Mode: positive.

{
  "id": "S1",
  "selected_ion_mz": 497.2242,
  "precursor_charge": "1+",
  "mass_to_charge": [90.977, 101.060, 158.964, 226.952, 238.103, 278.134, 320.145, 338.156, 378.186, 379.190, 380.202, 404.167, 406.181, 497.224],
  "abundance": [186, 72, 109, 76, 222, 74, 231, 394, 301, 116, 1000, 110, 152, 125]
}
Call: Likely formula C31H29FN2O3 ([M+H]+, ion C31H30FN2O3+). Observed at 322 s.
Fragment ions: m/z 497.224 precursor | m/z 404.167 C25H23FNO3+ (C6H7N lost) | m/z 320.145 C21H19FNO+ | m/z 278.134 C19H17FN+ | m/z 238.103 C16H13FN+ | m/z 101.060 C5H9O2+

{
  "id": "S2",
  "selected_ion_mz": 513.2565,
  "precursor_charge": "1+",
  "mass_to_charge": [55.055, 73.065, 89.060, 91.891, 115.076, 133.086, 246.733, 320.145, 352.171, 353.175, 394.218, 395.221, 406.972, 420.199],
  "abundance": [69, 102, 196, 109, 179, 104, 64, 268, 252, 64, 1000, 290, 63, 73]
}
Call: Likely formula C32H33FN2O3 ([M+H]+, ion C32H34FN2O3+). Observed at 359 s.
Fragment ions: m/z 420.199 C26H27FNO3+ (C6H7N lost) | m/z 115.076 C6H11O2+ | m/z 73.065 C4H9O+ | m/z 55.055 C4H7+
Ranked candidates for C32H33FN2O3 [M+H]+: COC(=O)CCCCn1c(-c2ccc(F)cc2)c(-c2ccccc2)c(C(=O)Nc2ccccc2)c1C(C)C (in silico) (0.22) | something else (0.78)

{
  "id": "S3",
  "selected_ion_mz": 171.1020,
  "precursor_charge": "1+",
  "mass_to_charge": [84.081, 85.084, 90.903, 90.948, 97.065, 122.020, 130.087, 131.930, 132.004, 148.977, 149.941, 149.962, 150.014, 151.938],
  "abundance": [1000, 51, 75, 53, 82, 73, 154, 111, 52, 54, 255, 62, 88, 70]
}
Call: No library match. No formula scored well. Fragments with one fitting formula: 130.087 C6H12NO2+, 97.065 C6H9O+. Observed at 74 s.

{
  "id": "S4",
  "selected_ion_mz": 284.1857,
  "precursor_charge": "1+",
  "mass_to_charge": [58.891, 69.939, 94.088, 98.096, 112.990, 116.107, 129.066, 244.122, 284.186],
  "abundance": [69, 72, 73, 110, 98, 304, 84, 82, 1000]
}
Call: The ion is C15H26NO4+. Observed at 105 s.
